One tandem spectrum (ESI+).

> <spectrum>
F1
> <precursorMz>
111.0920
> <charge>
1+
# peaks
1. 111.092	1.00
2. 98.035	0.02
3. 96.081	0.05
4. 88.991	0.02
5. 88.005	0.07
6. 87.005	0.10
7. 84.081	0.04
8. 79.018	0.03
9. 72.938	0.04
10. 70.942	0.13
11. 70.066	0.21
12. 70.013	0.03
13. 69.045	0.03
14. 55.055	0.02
Best ion formula, uncertain: C6H11N2+. It comes off at 4 s.

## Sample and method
Acquired on: Q Exactive
Study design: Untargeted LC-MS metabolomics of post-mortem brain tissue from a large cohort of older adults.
Run type: blank
Data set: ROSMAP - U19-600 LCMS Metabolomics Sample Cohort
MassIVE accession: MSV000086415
